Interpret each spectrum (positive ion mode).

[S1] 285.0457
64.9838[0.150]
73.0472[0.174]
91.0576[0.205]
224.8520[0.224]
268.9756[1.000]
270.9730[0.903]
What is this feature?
Reads as inorganic or metal-containing ion. Estimated probability 0.80. RT 1059 s.

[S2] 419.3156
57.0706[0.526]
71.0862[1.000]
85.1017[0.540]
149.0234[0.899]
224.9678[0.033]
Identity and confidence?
Candidate ion formulas, none certain: C26H43O4+, score 0.81. If right, neutral C26H42O4, [M+H]+. Assuming C26H43O4+: peaks explained: 149.0234 C8H5O3+, 85.1017 C6H13+, 71.0862 C5H11+, 57.0706 C4H9+. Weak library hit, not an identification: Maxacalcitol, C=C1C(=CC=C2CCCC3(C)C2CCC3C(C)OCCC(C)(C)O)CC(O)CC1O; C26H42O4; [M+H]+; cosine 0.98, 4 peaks. RT 1057 s.

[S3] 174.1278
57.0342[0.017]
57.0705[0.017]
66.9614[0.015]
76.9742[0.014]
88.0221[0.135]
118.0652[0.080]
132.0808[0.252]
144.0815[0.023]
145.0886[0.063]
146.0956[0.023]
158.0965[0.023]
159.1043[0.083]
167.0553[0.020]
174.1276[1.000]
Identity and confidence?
Likely 2,2,4-Trimethyl-1,2-dihydroquinoline, CC1=CC(C)(C)Nc2ccccc21 (C12H15N, [M+H]+). Estimated probability 0.82. RT 1058 s.
Candidates for C12H15N [M+H]+, with the chance of each: 2,2,4-Trimethyl-1,2-dihydroquinoline, CC1=CC(C)(C)Nc2ccccc21, p=82%; something else, p=18%
Assigned peaks: 174.1276 C12H16N+ precursor; 159.1043 C11H13N+•; 158.0965 C11H12N+ (CH4 lost); 145.0886 C10H11N+•; 144.0815 C10H10N+ (C2H6 lost); 132.0808 C9H10N+ (C3H6 lost); 118.0652 C8H8N+ (C4H8 lost); 57.0705 C4H9+

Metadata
Source: Escherichia coli
MS platform: Q Exactive HF
Preparation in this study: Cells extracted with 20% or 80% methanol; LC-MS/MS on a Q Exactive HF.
Extract: 20% methanol
Genotype: cutA deletion
Study: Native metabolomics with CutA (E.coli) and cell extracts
